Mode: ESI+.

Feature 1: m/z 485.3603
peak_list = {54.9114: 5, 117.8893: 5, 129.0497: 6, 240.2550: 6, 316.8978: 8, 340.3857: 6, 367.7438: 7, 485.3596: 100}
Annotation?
The ion is C29H50NaO4+. Another ion of the same compound would help confirm this. It comes off at 7.1 min.

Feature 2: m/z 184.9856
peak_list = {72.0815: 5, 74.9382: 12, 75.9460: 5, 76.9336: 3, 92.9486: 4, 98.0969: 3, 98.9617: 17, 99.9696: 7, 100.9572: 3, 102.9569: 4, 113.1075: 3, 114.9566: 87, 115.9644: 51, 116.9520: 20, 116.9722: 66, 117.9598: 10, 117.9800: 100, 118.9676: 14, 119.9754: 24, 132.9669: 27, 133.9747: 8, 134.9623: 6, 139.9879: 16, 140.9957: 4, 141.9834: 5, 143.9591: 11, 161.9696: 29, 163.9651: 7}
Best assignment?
Reads as inorganic or metal-containing ion. This scan alone may not settle the call. Confidence 0.78. It comes off at 7.2 min.

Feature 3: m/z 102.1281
peak_list = {58.0659: (4, "C3H8N+"), 59.0612: 12, 60.0452: 1, 60.0645: 1, 72.0814: (2, "C4H10N+"), 74.0971: (13, "C4H12N+"), 75.1004: 1, 102.1281: (100, "C6H16N+ (precursor)")}
Annotation?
[M+H]+ of C6H15N, probably Triethylamine, CCN(CC)CC. Likely class: Organonitrogen compounds. Confidence 0.79. It comes off at 7.2 min.
Chance of each structure for C6H15N [M+H]+: Triethylamine, CCN(CC)CC 0.79; not listed 0.21

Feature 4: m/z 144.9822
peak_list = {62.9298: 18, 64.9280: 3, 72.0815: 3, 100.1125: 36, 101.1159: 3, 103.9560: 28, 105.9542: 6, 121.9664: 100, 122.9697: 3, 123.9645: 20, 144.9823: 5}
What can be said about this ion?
Reads as inorganic or metal-containing ion. Confidence 0.80. It comes off at 7.2 min.

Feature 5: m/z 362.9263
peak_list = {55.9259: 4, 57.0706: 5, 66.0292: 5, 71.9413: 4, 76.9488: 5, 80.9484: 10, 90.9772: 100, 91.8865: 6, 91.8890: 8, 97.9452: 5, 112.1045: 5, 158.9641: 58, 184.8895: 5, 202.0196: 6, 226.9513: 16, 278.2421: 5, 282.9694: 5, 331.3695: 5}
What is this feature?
Reads as inorganic or metal-containing ion. Confidence 0.80. It comes off at 7.3 min.

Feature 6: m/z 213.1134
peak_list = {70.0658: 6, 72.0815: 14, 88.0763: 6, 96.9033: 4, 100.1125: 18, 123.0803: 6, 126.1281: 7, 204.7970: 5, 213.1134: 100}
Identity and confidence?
Best ion formula, uncertain: C12H13N4+. Another ion of the same compound would help confirm this. It comes off at 7.3 min.

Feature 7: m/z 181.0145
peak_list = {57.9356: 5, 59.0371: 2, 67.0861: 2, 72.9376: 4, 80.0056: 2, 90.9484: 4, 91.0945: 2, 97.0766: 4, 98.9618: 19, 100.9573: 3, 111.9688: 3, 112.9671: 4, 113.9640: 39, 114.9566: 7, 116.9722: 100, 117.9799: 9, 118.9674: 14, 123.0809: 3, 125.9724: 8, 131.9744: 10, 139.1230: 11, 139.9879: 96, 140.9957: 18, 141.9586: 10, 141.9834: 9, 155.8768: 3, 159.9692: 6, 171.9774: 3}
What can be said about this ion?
Reads as inorganic or metal-containing ion. Confidence 0.80. It comes off at 7.3 min.

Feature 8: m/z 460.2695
peak_list = {68.0180: 4, 70.9799: 3, 75.8984: 4, 91.8876: 9, 119.0858: (100, "C9H11+"), 120.0890: 10, 128.8774: 4, 135.0804: (22, "C9H11O+"), 135.1776: 3, 147.0654: (5, "C6H11O4+"), 186.2334: 4, 230.9313: 4, 306.1653: 4, 431.9056: 4}
What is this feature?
Best ion formula, uncertain: C26H38NO6+. This scan alone may not settle the call. Confidence 0.70. It comes off at 7.3 min.

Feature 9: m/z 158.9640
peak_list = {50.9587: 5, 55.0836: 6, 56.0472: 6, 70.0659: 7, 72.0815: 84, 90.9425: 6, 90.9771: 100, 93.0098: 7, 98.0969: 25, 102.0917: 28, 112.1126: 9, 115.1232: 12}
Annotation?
Reads as inorganic or metal-containing ion. This scan alone may not settle the call. Confidence 0.78. It comes off at 7.4 min.

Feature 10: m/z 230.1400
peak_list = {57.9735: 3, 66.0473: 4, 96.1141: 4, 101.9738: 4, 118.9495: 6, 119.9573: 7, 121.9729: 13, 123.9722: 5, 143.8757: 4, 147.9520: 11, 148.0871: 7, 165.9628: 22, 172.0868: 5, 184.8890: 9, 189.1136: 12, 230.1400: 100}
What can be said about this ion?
Best ion formula, uncertain: C12H16N5+. This scan alone may not settle the call. It comes off at 7.4 min.

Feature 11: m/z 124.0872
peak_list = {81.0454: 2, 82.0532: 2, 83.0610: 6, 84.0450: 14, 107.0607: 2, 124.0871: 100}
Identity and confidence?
Best ion formula, uncertain: C6H10N3+. It comes off at 7.4 min.

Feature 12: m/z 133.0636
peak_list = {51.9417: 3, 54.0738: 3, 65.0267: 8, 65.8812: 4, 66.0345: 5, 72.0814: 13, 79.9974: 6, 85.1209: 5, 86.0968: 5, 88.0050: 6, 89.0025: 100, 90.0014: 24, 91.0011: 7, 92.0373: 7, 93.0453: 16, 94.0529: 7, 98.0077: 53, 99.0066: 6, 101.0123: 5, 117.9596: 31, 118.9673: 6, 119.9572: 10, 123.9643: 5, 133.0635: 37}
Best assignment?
Fragments with one fitting formula: 93.0453 C5H5N2+, 66.0345 C4H4N+. It comes off at 7.4 min.

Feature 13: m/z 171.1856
peak_list = {67.0550: (8, "C5H7+"), 72.0452: 4, 72.0816: (11, "C4H10N+"), 77.0082: 2, 86.0971: (6, "C5H12N+"), 87.9267: 2, 89.0717: 4, 91.8879: 4, 96.0650: 3, 100.1125: (100, "C6H14N+"), 101.1160: 6, 109.1017: 12, 128.1435: (16, "C8H18N+"), 140.8889: 2, 154.1338: 4, 171.1857: (7, "C10H23N2+ (precursor)")}
What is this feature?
Ion C10H23N2+, likely [M+H]+ of C10H22N2; structure open. Confidence 0.90. It comes off at 7.5 min.

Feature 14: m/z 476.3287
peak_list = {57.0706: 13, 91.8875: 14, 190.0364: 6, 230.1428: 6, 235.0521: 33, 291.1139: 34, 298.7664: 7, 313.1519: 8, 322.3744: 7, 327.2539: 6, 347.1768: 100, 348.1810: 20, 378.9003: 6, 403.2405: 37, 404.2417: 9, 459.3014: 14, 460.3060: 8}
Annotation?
Best ion formula, uncertain: C28H47NO3P+. It comes off at 7.5 min.

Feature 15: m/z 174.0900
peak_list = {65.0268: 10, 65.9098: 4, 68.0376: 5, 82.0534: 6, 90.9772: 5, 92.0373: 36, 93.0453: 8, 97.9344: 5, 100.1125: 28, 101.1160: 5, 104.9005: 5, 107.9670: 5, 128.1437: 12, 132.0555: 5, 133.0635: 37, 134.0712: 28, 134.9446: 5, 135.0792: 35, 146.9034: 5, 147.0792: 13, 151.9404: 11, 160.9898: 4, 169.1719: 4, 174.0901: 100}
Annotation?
Precursor loses HCN to 147.0792. Fragments with one fitting formula: 134.0712 C7H8N3+. It comes off at 7.5 min.

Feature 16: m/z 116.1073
peak_list = {55.0471: 2, 55.0550: (7, "C4H7+"), 56.0503: (5, "C3H6N+"), 58.0659: (7, "C3H8N+"), 59.0738: 4, 70.0658: (11, "C4H8N+"), 71.0863: (6, "C5H11+"), 72.0815: (47, "C4H10N+"), 73.0613: 3, 73.0766: 4, 74.0169: 2, 74.0971: (45, "C4H12N+"), 75.0559: 3, 75.1004: 3, 80.9589: 2, 81.0705: (9, "C6H9+"), 98.0969: (73, "C6H12N+"), 98.8556: 3, 99.1002: 4, 100.1125: 100, 116.1073: (33, "C6H14NO+ (precursor)")}
What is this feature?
The ion is C6H14NO+. Confidence 1.00. It comes off at 7.6 min.

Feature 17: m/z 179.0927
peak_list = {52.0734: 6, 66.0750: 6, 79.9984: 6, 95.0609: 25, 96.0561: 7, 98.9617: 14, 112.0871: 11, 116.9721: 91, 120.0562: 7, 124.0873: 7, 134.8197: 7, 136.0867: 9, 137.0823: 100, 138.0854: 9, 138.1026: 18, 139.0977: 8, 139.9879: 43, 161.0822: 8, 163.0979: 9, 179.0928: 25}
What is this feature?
The ion is C8H11N4O+. This scan alone may not settle the call. It comes off at 7.6 min.

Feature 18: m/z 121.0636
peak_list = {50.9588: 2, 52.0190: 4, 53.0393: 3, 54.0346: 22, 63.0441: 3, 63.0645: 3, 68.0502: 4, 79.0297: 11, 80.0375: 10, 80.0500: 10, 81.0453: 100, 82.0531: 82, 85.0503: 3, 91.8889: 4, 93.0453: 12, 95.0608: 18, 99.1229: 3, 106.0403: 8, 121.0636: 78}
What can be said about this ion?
Fragments with one fitting formula: 106.0403 C5H4N3+, 93.0453 C5H5N2+, 81.0453 C4H5N2+, 80.0500 C5H6N+, 79.0297 C4H3N2+. It comes off at 7.6 min.

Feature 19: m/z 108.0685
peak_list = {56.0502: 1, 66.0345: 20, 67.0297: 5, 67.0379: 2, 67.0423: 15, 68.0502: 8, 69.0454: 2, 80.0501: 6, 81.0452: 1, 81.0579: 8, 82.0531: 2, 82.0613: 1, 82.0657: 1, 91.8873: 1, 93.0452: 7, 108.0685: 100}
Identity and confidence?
Precursor loses HCN to 81.0579. Fragments with one fitting formula: 93.0452 C5H5N2+, 81.0452 C4H5N2+, 80.0501 C5H6N+, 69.0454 C3H5N2+. It comes off at 7.6 min.

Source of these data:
Species: Homo sapiens
Instrument: Q Exactive
Study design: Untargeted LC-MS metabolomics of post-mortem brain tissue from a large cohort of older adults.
Material: brain tissue
Dataset: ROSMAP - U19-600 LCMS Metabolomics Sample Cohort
